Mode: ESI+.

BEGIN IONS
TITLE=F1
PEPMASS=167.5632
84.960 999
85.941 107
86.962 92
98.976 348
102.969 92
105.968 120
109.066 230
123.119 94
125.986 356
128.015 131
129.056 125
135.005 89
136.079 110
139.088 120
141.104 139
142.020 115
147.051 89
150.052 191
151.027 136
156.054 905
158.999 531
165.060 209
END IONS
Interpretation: No annotation. Retention 1.8 min.

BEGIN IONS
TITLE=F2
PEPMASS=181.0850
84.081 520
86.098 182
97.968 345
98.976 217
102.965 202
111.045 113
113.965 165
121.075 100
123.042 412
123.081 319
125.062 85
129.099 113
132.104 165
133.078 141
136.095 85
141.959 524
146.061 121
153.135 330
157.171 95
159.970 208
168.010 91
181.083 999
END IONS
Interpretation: Fragments with one fitting formula: 111.045 C6H7O2+. Retention 1.8 min.

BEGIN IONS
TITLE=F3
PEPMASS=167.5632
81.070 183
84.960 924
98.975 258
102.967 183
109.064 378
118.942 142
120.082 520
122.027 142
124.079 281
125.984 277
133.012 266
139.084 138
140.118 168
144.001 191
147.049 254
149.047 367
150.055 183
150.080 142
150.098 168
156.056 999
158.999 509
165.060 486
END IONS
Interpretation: Not annotated. Retention 1.9 min.

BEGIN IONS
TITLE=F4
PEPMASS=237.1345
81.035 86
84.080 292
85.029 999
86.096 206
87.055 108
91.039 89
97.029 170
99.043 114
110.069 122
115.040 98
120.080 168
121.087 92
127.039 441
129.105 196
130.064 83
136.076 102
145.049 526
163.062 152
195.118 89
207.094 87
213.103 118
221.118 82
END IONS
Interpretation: Fragments with one fitting formula: 121.087 C5H13O3+, 91.039 C3H7O3+, 87.055 C3H7N2O+, 86.096 C5H12N+, 84.080 C5H10N+. Often a marker: 86.096 (leucine or isoleucine immonium), 84.080 (lysine or pipecolate immonium); isomers are possible. Retention 1.9 min.

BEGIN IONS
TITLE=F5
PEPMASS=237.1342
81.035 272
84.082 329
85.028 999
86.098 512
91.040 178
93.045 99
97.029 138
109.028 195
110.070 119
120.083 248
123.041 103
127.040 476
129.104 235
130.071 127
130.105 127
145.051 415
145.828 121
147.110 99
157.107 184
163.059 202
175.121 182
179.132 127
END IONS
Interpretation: Fragments with one fitting formula: 129.104 C6H13N2O+, 93.045 C5H5N2+, 91.040 C3H7O3+, 84.082 C5H10N+. Often a marker: 84.082 (lysine or pipecolate immonium); isomers are possible. Retention 1.9 min.

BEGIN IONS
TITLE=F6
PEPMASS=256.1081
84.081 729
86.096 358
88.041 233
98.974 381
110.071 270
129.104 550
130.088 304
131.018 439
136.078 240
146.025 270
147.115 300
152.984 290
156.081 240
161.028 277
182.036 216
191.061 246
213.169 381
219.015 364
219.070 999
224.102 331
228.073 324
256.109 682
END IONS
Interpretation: Tentative composition C14H14N3O2+. May be an in-source fragment. Much of the strong signal is not assigned to this ion. Retention 1.9 min.

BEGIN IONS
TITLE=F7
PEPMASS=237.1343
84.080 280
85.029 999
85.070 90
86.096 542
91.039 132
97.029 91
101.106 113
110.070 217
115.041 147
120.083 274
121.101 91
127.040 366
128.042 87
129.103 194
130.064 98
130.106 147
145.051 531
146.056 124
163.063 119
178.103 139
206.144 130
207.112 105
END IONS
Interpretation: Fragments with one fitting formula: 129.103 C6H13N2O+, 91.039 C3H7O3+, 86.096 C5H12N+, 84.080 C5H10N+. Often a marker: 86.096 (leucine or isoleucine immonium), 84.080 (lysine or pipecolate immonium); isomers are possible. Retention 1.9 min.

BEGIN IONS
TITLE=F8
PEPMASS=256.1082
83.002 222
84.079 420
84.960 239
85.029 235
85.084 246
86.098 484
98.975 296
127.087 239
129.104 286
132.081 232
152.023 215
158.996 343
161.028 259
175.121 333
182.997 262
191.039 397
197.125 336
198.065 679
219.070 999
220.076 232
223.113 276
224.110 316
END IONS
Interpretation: Fragments with one fitting formula: 132.081 C9H10N+, 86.098 C5H12N+, 85.029 C4H5O2+. Often a marker: 86.098 (leucine or isoleucine immonium); isomers are possible. Retention 1.9 min.

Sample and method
Mass spectrometer: maXis
This injection: method: maXis; run type: blank
Title: UCSF E lenta cultures of 30 isolates
